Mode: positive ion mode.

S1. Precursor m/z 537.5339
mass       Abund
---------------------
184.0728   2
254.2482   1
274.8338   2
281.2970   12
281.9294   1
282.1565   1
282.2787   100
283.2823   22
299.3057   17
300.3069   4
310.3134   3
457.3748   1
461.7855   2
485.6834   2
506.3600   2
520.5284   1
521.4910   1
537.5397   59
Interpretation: Best ion formula, uncertain: C34H69N2O2+. This scan alone may not settle the call. It comes off at 699 s.

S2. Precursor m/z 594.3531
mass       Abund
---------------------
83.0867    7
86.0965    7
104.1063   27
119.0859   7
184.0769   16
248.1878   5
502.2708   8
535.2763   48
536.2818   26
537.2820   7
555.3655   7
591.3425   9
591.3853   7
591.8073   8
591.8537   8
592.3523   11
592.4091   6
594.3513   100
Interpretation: Low-mass fragments fit 119.0859 C9H11+, 86.0965 C5H12N+, 83.0867 C6H11+. No formula scored well. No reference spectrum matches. It comes off at 514 s.

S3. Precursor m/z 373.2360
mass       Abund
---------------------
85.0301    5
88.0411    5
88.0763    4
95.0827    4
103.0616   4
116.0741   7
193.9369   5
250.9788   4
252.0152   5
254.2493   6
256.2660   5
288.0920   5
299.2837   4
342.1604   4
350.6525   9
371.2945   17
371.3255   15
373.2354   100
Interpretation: Low-mass fragments fit 88.0763 C4H10NO+. No formula scored well. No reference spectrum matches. It comes off at 521 s.

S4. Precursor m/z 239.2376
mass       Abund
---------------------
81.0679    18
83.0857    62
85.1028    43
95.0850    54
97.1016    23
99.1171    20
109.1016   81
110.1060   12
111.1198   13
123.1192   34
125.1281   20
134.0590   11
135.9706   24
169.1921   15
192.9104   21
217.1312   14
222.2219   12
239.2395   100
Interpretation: C16H31O+; most likely C16H30O as [M+H]+. No structure assigned. It comes off at 638 s.

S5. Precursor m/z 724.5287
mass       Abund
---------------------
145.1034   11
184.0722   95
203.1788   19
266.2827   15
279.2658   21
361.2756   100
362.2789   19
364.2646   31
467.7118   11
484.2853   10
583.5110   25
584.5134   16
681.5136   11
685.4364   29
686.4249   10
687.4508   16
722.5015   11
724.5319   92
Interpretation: Ion formula C41H75NO7P+; adduct and structure open. It comes off at 716 s.

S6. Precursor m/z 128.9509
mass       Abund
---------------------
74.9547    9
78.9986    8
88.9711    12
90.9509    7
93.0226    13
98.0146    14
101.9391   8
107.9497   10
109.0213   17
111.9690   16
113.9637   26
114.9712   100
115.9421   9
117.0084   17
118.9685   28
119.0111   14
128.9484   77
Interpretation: Likely inorganic or metal-containing ion. It comes off at 833 s.

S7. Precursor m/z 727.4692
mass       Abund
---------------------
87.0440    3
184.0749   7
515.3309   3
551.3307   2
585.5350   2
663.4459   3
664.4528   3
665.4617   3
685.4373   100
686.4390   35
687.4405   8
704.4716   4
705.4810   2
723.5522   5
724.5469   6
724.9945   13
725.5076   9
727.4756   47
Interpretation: Ion formula C38H73KO8P+; adduct and structure open. Another ion of the same compound would help confirm this. Some main peaks are unassigned, so the spectrum may be mixed. It comes off at 733 s.

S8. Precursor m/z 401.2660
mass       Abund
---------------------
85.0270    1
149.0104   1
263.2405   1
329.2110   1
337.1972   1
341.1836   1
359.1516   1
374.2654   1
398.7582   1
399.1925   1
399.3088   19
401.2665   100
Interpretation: Best ion formula, uncertain: C23H38NaO4+. Another ion of the same compound would help confirm this. It comes off at 577 s.

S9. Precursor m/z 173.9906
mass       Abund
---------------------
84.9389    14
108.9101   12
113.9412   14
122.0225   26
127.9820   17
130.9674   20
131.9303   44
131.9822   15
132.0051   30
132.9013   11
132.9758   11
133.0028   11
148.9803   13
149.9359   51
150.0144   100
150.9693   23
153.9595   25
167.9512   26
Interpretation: Likely inorganic or metal-containing ion. It comes off at 831 s.

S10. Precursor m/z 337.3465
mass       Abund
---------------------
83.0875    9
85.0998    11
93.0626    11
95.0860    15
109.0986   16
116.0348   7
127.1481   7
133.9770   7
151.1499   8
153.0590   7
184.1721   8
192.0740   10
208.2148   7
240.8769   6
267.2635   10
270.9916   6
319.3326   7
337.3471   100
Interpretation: Low-mass fragments fit 127.1481 C9H19+, 116.0348 C4H6NO3+, 95.0860 C7H11+. No formula scored well. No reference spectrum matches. It comes off at 731 s.

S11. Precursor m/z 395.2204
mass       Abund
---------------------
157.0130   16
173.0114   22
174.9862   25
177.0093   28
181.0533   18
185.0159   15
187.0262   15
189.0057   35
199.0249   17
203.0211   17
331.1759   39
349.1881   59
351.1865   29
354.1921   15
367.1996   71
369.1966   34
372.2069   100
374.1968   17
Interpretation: Probably not a sample metabolite as such: iron adduct ion, FeC17H38N3O2Na+. It comes off at 639 s.

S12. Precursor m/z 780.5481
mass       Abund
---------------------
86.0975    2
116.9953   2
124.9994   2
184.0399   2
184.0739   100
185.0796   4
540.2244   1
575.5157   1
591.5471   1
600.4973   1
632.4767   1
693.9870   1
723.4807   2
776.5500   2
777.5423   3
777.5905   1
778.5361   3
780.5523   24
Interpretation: Best ion formula, uncertain: C42H80NNaO8P+. Likely class: Glycerophospholipids. Another ion of the same compound would help confirm this. It comes off at 676 s.

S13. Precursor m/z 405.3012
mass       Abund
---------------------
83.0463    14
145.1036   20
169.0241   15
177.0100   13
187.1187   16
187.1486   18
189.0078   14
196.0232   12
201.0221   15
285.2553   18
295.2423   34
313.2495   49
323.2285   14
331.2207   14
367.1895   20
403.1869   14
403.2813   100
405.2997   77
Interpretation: Ion formula C25H41O4+; adduct and structure open. This scan alone may not settle the call. It comes off at 599 s.

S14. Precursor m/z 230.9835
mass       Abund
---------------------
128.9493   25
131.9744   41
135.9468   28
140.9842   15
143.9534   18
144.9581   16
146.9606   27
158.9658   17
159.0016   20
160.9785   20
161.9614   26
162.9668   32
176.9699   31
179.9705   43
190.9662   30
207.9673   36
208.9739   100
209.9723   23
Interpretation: Likely inorganic or metal-containing ion. It comes off at 871 s.

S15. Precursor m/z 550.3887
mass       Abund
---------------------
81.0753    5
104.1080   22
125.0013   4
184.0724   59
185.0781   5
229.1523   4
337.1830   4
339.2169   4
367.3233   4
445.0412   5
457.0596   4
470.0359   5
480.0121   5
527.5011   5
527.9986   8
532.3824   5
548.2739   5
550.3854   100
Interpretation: Low-mass fragments fit 104.1080 C5H14NO+. No formula scored well. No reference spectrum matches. It comes off at 553 s.

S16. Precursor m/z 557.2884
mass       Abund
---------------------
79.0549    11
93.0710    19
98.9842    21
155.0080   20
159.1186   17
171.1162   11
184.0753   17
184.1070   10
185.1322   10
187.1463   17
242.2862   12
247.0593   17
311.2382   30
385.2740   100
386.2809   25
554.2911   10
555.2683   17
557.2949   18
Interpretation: Low-mass fragments fit 93.0710 C7H9+, 79.0549 C6H7+. No formula scored well. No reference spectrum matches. It comes off at 499 s.

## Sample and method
Instrument: maXis
Run type: pooled QC
Study: CalTech murine model autism study
Accession: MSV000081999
